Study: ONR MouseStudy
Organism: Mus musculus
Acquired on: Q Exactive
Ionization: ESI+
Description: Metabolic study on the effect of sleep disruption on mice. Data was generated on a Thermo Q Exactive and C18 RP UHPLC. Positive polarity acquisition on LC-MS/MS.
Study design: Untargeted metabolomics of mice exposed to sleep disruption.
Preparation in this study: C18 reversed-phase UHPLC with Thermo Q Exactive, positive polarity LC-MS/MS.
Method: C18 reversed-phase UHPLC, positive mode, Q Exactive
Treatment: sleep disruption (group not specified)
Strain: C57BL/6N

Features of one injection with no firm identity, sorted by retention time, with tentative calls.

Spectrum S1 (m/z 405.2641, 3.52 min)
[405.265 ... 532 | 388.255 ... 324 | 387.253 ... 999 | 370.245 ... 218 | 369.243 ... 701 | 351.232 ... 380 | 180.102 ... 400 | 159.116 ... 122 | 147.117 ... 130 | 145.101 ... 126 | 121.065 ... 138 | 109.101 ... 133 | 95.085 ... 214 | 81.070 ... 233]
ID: Ion C24H37O5+, likely [M+H]+ of C24H36O5; structure open. Class: Steroids and steroid derivatives.
Possible structures for C24H36O5 [M+H]+ (probability): 2beta,3beta-Dihydroxy-6-oxo-5alpha-chol-7-en-24-oic acid, CC(CCC(=O)O)C1CCC2C3=CC(=O)C4CC(O)C(O)CC4(C)C3CCC21C: 0.09; 3alpha,12alpha-Dihydroxy-6-oxo-5beta-chol-7-en-24-oic Acid, CC(CCC(=O)O)C1CCC2C3=CC(=O)C4CC(O)CCC4(C)C3CC(O)C21C: 0.08; 6,7-diketolithocholic acid, CC(CCC(=O)O)C1CCC2C3C(=O)C(=O)C4CC(O)CCC4(C)C3CCC12C: 0.06; 3alpha-Hydroxy-1,7-dioxo-5beta-cholan-24-oic Acid, CC(CCC(=O)O)C1CCC2C3C(=O)CC4CC(O)CC(=O)C4(C)C3CCC12C: 0.06; 7alpha,12alpha-dihydroxy-3-oxochol-4-en-24-oate, CC(CCC(=O)O)C1CCC2C3C(O)CC4=CC(=O)CCC4(C)C3CC(O)C12C: 0.04; none of these: 0.67
Peak formulas, by exact mass: 81.070 = C6H9+; 95.085 = C7H11+; 109.101 = C8H13+; 121.065 = C8H9O+; 145.101 = C11H13+; 147.117 = C11H15+; 159.116 = C12H15+; 351.232 = C24H31O2+; 369.243 = C24H33O3+; 387.253 = C24H35O4+; 405.265 = C24H37O5+ precursor

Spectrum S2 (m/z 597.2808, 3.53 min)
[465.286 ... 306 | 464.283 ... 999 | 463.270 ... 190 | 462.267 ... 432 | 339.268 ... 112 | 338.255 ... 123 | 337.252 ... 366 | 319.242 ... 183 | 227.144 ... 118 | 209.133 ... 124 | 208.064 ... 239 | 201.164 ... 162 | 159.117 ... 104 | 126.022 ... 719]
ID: [M+NH4]+ of C26H45NO9S2; a weak lead is Taurochenodeoxycholic acid 3-sulfate, CC(CCC(=O)NCCS(=O)(=O)O)C1CCC2C3C(O)CC4CC(OS(=O)(=O)O)CCC4(C)C3CCC12C or something close to it.
Possible structures for C26H45NO9S2 [M+NH4]+ (probability): Taurochenodeoxycholic acid 3-sulfate, CC(CCC(=O)NCCS(=O)(=O)O)C1CCC2C3C(O)CC4CC(OS(=O)(=O)O)CCC4(C)C3CCC12C: 0.18; Taurochenodeoxycholic acid 7-sulfate, CC(CCC(=O)NCCS(=O)(=O)O)C1CCC2C3C(OS(=O)(=O)O)CC4CC(O)CCC4(C)C3CCC12C: 0.04; none of these: 0.78
Peak formulas, by exact mass: 126.022 = C2H8NO3S+; 159.117 = C12H15+; 201.164 = C15H21+; 208.064 = C7H14NO4S+; 227.144 = C16H19O+; 339.268 = C24H35O+; 462.267 = C22H40NO9+; 464.283 = C22H42NO9+

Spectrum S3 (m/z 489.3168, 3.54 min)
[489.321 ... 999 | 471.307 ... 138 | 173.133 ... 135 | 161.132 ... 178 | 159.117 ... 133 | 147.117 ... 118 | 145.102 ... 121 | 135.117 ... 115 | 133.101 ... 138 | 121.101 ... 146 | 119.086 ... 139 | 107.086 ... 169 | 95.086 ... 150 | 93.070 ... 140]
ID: Losses from the precursor: H2O to 471.307. Fragments with one fitting formula: 173.133 C13H17+, 161.132 C12H17+, 159.117 C12H15+, 147.117 C11H15+, 145.102 C11H13+, 135.117 C10H15+, 133.101 C10H13+, 121.101 C9H13+, 119.086 C9H11+, 107.086 C8H11+, 95.086 C7H11+, 93.070 C7H9+. Candidate ion formulas, none certain: C24H45N2O8+ 0.49. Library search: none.

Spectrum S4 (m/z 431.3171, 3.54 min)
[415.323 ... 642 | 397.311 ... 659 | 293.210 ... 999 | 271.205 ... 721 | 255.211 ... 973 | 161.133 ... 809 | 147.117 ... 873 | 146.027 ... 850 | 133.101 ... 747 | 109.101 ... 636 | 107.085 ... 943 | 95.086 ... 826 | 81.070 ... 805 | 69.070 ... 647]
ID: Best ion formula, uncertain: C27H43O4+.
Peak formulas, by exact mass: 69.070 = C5H9+; 81.070 = C6H9+; 95.086 = C7H11+; 107.085 = C8H11+; 109.101 = C8H13+; 133.101 = C10H13+; 147.117 = C11H15+; 161.133 = C12H17+; 255.211 = C19H27+; 271.205 = C19H27O+; 293.210 = C18H29O3+

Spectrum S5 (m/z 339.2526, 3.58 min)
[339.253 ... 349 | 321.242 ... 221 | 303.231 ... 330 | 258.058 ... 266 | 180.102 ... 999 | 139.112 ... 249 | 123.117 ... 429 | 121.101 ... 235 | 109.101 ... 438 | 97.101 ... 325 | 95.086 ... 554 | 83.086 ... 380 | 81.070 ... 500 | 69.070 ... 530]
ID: Ion C20H35O4+, likely [M+H]+ of C20H34O4; structure open.
Peak formulas, by exact mass: 69.070 = C5H9+; 81.070 = C6H9+; 83.086 = C6H11+; 95.086 = C7H11+; 97.101 = C7H13+; 109.101 = C8H13+; 121.101 = C9H13+; 123.117 = C9H15+; 139.112 = C9H15O+; 303.231 = C20H31O2+; 321.242 = C20H33O3+; 339.253 = C20H35O4+ precursor

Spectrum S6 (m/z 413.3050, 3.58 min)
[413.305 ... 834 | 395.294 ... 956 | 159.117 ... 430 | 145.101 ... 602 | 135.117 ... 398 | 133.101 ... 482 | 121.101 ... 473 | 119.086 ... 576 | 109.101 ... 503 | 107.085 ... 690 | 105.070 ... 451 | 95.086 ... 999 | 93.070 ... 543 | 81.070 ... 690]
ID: Losses from the precursor: H2O to 395.294. Fragments with one fitting formula: 159.117 C12H15+, 145.101 C11H13+, 135.117 C10H15+, 133.101 C10H13+, 121.101 C9H13+, 119.086 C9H11+, 109.101 C8H13+, 107.085 C8H11+, 105.070 C8H9+, 95.086 C7H11+, 93.070 C7H9+, 81.070 C6H9+. No confident formula. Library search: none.

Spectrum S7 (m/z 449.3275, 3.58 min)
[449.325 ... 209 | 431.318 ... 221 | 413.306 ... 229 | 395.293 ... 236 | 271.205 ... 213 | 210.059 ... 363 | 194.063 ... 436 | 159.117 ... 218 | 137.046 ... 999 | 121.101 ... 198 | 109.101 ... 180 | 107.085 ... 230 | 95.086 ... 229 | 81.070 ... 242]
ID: The ion is C27H45O5+. This scan alone may not settle the call.
Peak formulas, by exact mass: 81.070 = C6H9+; 95.086 = C7H11+; 107.085 = C8H11+; 109.101 = C8H13+; 121.101 = C9H13+; 159.117 = C12H15+; 271.205 = C19H27O+; 395.293 = C27H39O2+; 413.306 = C27H41O3+; 431.318 = C27H43O4+; 449.325 = C27H45O5+ precursor

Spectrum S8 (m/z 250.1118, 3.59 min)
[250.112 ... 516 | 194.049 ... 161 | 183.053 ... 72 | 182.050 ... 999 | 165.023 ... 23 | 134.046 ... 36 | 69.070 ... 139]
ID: [M+H]+ of C11H15N5S; best candidate, uncertain: N-(3-methylbut-2-enyl)-2-methylsulfanyl-7H-purin-6-amine, CSc1nc(NCC=C(C)C)c2[nH]cnc2n1.
Possible structures for C11H15N5S [M+H]+ (probability): N-(3-methylbut-2-enyl)-2-methylsulfanyl-7H-purin-6-amine, CSc1nc(NCC=C(C)C)c2[nH]cnc2n1: 0.62; none of these: 0.38
Peak formulas, by exact mass: 69.070 = C5H9+; 182.050 = C6H8N5S+; 194.049 = C7H8N5S+; 250.112 = C11H16N5S+ precursor

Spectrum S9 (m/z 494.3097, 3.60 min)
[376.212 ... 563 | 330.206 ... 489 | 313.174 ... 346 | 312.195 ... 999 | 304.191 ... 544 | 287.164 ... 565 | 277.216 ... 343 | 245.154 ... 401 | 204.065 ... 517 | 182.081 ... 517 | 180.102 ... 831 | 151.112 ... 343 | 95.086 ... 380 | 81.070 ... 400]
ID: Best ion formula, uncertain: C27H44NO7+. This scan alone may not settle the call.
Peak formulas, by exact mass: 81.070 = C6H9+; 95.086 = C7H11+; 151.112 = C10H15O+; 180.102 = C10H14NO2+; 182.081 = C9H12NO3+; 204.065 = C11H10NO3+; 245.154 = C16H21O2+; 277.216 = C18H29O2+; 287.164 = C18H23O3+; 304.191 = C18H26NO3+; 312.195 = C17H28O5+•; 330.206 = C20H28NO3+; 376.212 = C21H30NO5+

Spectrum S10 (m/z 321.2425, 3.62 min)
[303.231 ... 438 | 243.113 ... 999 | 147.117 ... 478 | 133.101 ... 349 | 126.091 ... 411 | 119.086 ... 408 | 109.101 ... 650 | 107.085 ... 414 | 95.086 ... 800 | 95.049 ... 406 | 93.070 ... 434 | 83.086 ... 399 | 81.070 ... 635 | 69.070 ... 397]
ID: Fragments with one fitting formula: 147.117 C11H15+, 133.101 C10H13+, 119.086 C9H11+, 109.101 C8H13+, 107.085 C8H11+, 95.086 C7H11+, 93.070 C7H9+, 83.086 C6H11+, 81.070 C6H9+, 69.070 C5H9+. No confident formula. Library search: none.

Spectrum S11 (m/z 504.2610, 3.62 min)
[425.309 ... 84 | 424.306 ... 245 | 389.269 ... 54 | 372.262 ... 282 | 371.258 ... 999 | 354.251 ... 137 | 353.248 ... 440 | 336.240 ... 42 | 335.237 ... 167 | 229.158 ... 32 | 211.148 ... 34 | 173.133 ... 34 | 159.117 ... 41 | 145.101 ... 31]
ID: Best ion formula, uncertain: C24H42NO8S+.

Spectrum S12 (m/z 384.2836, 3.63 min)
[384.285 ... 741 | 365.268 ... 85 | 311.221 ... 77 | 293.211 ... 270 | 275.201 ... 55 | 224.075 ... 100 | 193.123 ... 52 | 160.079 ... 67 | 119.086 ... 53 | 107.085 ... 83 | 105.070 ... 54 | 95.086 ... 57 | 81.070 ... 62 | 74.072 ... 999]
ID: Best ion formula, uncertain: C20H38N3O4+.
Peak formulas, by exact mass: 81.070 = C6H9+; 95.086 = C7H11+; 105.070 = C8H9+; 107.085 = C8H11+; 119.086 = C9H11+; 193.123 = C12H17O2+; 275.201 = C18H27O2+; 293.211 = C18H29O3+; 311.221 = C18H31O4+; 384.285 = C20H38N3O4+ precursor

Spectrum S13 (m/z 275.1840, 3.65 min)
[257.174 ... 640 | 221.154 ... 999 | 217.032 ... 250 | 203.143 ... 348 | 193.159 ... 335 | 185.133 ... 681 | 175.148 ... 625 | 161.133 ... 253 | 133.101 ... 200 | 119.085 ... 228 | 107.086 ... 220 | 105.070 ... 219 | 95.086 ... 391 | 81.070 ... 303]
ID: Ion C14H27O5+, likely [M+H]+ of C14H26O5; structure open. This scan alone may not settle the call.
Possible structures for C14H26O5 [M+H]+ (probability): 7-hydroxytetradecanedioic acid, O=C(O)CCCCCCC(O)CCCCCC(=O)O: 0.14; 3-hydroxytetradecanedioic acid, O=C(O)CCCCCCCCCCC(O)CC(=O)O: 0.04; 5-hydroxytetradecanedioic acid, O=C(O)CCCCCCCCC(O)CCCC(=O)O: 0.03; none of these: 0.79
Peak formulas, by exact mass: 81.070 = C6H9+; 95.086 = C7H11+; 105.070 = C8H9+; 107.086 = C8H11+; 119.085 = C9H11+; 133.101 = C10H13+; 161.133 = C12H17+; 175.148 = C13H19+; 185.133 = C14H17+; 193.159 = C13H21O+; 203.143 = C14H19O+; 221.154 = C14H21O2+; 257.174 = C14H25O4+

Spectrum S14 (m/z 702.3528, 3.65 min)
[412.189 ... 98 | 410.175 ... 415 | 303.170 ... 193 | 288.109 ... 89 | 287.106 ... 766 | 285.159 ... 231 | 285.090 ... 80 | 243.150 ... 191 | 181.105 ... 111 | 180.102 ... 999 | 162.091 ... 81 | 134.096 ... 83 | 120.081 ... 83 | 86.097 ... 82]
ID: Fragments with one fitting formula: 134.096 C9H12N+, 120.081 C8H10N+, 86.097 C5H12N+. No confident formula. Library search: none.

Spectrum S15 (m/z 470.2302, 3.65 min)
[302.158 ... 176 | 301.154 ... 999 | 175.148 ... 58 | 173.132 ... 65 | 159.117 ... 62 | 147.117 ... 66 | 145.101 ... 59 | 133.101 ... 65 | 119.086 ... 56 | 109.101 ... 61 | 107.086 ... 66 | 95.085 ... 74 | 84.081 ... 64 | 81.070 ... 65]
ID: Fragments with one fitting formula: 173.132 C13H17+, 159.117 C12H15+, 147.117 C11H15+, 145.101 C11H13+, 133.101 C10H13+, 119.086 C9H11+, 109.101 C8H13+, 107.086 C8H11+, 95.085 C7H11+, 84.081 C5H10N+, 81.070 C6H9+. No confident formula. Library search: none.

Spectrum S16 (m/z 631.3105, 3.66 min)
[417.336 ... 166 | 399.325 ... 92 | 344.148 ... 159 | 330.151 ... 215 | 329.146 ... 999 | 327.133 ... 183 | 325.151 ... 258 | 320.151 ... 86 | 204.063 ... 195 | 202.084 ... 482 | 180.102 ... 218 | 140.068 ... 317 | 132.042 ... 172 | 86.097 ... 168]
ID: Best ion formula, uncertain: C33H44N4NaO7+.
Possible structures for C33H44N4O7 [M+Na]+ (probability): CCC1=C(C)C(Cc2[nH]c(Cc3[nH]c(CC4NC(=O)C(C)=C4CCO)c(C)c3CCC(=O)O)c(CCC(=O)O)c2C)NC1=O: 0.25; none of these: 0.75
Peak formulas, by exact mass: 86.097 = C5H12N+; 132.042 = C6H7NNaO+; 140.068 = C5H11NNaO2+; 180.102 = C10H14NO2+; 202.084 = C10H13NNaO2+; 204.063 = C9H11NNaO3+; 320.151 = C17H22NO5+

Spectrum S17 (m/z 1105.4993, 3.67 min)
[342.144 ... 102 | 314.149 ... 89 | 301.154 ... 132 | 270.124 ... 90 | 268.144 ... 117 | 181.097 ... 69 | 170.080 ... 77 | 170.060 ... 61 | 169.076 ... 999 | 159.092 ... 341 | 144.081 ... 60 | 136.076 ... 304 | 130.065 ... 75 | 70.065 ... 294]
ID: Fragments with one fitting formula: 159.092 C10H11N2+, 144.081 C10H10N+, 130.065 C9H8N+, 70.065 C4H8N+. Often a marker: 159.092 (tryptophan immonium), 70.065 (proline immonium); isomers are possible. No confident formula. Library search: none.

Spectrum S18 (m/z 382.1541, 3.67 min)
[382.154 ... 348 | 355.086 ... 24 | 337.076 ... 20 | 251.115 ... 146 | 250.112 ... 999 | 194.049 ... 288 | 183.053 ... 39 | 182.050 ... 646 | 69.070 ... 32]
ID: Likely CSc1nc(NCC=C(C)C)c2ncn(C3OC(CO)C(O)C3O)c2n1 (C16H23N5O4S, [M+H]+).
Possible structures for C16H23N5O4S [M+H]+ (probability): CSc1nc(NCC=C(C)C)c2ncn(C3OC(CO)C(O)C3O)c2n1: 0.75; none of these: 0.25
Peak formulas, by exact mass: 182.050 = C6H8N5S+; 250.112 = C11H16N5S+; 382.154 = C16H24N5O4S+ precursor

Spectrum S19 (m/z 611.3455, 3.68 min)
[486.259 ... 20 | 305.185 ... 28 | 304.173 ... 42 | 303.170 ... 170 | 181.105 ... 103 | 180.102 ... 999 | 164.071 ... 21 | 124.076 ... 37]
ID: Best ion formula, uncertain: C33H47N4O7+. Class: Tetrapyrroles and derivatives.
Peak formulas, by exact mass: 180.102 = C10H14NO2+; 303.170 = C17H23N2O3+

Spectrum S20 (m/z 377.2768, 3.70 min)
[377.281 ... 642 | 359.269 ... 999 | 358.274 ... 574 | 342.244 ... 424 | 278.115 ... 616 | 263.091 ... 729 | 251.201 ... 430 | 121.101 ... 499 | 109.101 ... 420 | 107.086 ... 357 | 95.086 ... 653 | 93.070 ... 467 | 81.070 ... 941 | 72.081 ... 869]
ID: Ion C22H37N2O3+, likely [M+H]+ of C22H36N2O3; structure open. This scan alone may not settle the call.
Peak formulas, by exact mass: 72.081 = C4H10N+; 81.070 = C6H9+; 93.070 = C7H9+; 95.086 = C7H11+; 107.086 = C8H11+; 109.101 = C8H13+; 121.101 = C9H13+; 251.201 = C16H27O2+; 342.244 = C22H32NO2+; 359.269 = C22H35N2O2+; 377.281 = C22H37N2O3+ precursor

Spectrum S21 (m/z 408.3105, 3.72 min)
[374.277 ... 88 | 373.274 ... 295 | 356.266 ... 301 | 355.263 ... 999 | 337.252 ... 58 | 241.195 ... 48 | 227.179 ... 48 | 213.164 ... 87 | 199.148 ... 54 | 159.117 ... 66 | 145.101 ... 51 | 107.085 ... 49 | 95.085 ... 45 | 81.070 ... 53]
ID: [M+NH4]+ of C24H38O4; a weak lead is 7alpha-hydroxy-3-oxo-5beta-cholan-24-oate, CC(CCC(=O)O)C1CCC2C3C(O)CC4CC(=O)CCC4(C)C3CCC12C or something close to it. Class: Steroids and steroid derivatives.
Possible structures for C24H38O4 [M+NH4]+ (probability): Apocholic acid, CC(CCC(=O)O)C1CCC2=C3CCC4CC(O)CCC4(C)C3CC(O)C21C: 0.30; 7alpha-hydroxy-3-oxo-5beta-cholan-24-oate, CC(CCC(=O)O)C1CCC2C3C(O)CC4CC(=O)CCC4(C)C3CCC12C: 0.12; none of these: 0.58
Peak formulas, by exact mass: 81.070 = C6H9+; 95.085 = C7H11+; 107.085 = C8H11+; 145.101 = C11H13+; 159.117 = C12H15+; 199.148 = C15H19+; 213.164 = C16H21+; 337.252 = C24H33O+; 355.263 = C24H35O2+; 373.274 = C24H37O3+

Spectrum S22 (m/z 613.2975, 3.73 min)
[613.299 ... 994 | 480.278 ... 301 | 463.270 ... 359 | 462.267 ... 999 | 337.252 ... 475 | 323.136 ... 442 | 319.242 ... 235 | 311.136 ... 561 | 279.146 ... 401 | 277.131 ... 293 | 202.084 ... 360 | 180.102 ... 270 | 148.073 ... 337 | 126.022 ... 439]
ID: No confident formula. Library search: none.

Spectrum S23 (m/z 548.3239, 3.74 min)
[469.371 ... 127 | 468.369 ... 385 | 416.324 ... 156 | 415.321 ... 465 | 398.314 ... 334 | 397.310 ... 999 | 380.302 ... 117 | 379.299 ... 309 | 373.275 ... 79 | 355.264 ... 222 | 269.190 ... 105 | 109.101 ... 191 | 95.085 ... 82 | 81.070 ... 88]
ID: Best ion formula, uncertain: C27H50NO8S+.

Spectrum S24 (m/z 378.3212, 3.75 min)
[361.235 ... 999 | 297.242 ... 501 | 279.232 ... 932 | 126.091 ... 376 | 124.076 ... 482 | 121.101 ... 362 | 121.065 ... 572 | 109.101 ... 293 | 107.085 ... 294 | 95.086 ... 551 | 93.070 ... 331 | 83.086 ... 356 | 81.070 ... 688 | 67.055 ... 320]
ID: Fragments with one fitting formula: 121.101 C9H13+, 109.101 C8H13+, 107.085 C8H11+, 95.086 C7H11+, 93.070 C7H9+, 83.086 C6H11+, 81.070 C6H9+, 67.055 C5H7+. No confident formula. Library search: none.

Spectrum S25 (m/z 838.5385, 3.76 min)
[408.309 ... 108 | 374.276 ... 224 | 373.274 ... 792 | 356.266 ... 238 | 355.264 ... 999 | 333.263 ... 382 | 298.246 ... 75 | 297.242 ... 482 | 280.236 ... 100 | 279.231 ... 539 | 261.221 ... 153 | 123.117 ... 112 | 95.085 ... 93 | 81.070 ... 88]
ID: Fragments with one fitting formula: 123.117 C9H15+, 95.085 C7H11+, 81.070 C6H9+. No confident formula. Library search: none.

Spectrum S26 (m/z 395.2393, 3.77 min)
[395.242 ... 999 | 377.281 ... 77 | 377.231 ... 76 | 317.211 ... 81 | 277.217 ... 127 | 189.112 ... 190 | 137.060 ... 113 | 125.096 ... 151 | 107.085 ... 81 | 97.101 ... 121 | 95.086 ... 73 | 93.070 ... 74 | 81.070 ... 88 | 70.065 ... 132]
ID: Losses from the precursor: H2O to 377.231. Fragments with one fitting formula: 107.085 C8H11+, 97.101 C7H13+, 95.086 C7H11+, 93.070 C7H9+, 81.070 C6H9+, 70.065 C4H8N+. Often a marker: 70.065 (proline immonium); isomers are possible. No confident formula. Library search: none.

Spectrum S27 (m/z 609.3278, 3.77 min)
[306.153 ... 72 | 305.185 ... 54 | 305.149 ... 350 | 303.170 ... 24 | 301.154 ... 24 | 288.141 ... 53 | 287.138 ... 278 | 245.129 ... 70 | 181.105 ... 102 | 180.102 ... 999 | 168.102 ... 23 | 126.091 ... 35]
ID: Best ion formula, uncertain: C33H45N4O7+. Class: Tetrapyrroles and derivatives.
Peak formulas, by exact mass: 180.102 = C10H14NO2+; 245.129 = C14H17N2O2+; 287.138 = C16H19N2O3+; 305.149 = C16H21N2O4+; 305.185 = C17H25N2O3+

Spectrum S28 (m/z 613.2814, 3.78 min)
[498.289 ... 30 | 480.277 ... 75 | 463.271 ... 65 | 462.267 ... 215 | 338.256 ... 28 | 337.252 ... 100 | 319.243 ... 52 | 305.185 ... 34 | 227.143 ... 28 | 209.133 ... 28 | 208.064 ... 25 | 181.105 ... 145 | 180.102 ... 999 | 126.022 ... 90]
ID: [M+NH4]+ of C26H45NO10S2; a weak lead is 3-Sulfocholyltaurine, CC(CCC(=O)NCCS(=O)(=O)O)C1CCC2C3C(O)CC4CC(OS(=O)(=O)O)CCC4(C)C3CC(O)C12C or something close to it. Class: Steroids and steroid derivatives.
Possible structures for C26H45NO10S2 [M+NH4]+ (probability): 3-Sulfocholyltaurine, CC(CCC(=O)NCCS(=O)(=O)O)C1CCC2C3C(O)CC4CC(OS(=O)(=O)O)CCC4(C)C3CC(O)C12C: 0.13; CC(CCC(=O)NCCS(=O)(=O)O)C1CCC2C3C(OS(=O)(=O)O)CC4CC(O)CCC4(C)C3CC(O)C12C: 0.06; CC(CCC(=O)NCCS(=O)(=O)O)C1CCC2C3C(OS(=O)(=O)O)C(O)C4CC(O)CCC4(C)C3CCC12C: 0.04; none of these: 0.77
Peak formulas, by exact mass: 126.022 = C2H8NO3S+; 180.102 = C10H14NO2+; 462.267 = C22H40NO9+; 480.277 = C22H42NO10+

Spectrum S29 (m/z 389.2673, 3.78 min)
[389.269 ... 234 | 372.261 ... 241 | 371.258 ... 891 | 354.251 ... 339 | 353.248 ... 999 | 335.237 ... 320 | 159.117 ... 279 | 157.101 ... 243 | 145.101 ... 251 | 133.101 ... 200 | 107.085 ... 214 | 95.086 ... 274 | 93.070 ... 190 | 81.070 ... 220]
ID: Likely CC(CCC(=O)O)C1CCC2C3C(O)C(O)C4CC(O)CCC4(C)C3CC(O)C12C or a close isomer (C24H40O6, [M+H-2H2O]+). Class: Steroids and steroid derivatives.
Possible structures (probability): 3beta,7alpha,12alpha-Trihydroxychol-5-en-24-oic Acid, CC(CCC(=O)O)C1CCC2C3C(O)C=C4CC(O)CCC4(C)C3CC(O)C12C as [M+H-H2O]+: 0.11; CC(CCC(=O)O)C1CCC2C3C(O)C(O)C4CC(O)CCC4(C)C3CC(O)C12C as [M+H-2H2O]+: 0.05; CC(CCC(=O)O)C1CCC2C3C(=O)C(O)C4CC(O)CCC4(C)C3CCC12C as [M+H-H2O]+: 0.04; none of these: 0.80
Peak formulas, by exact mass: 81.070 = C6H9+; 93.070 = C7H9+; 95.086 = C7H11+; 107.085 = C8H11+; 133.101 = C10H13+; 145.101 = C11H13+; 157.101 = C12H13+; 159.117 = C12H15+; 335.237 = C24H31O+; 353.248 = C24H33O2+; 371.258 = C24H35O3+; 389.269 = C24H37O4+ precursor
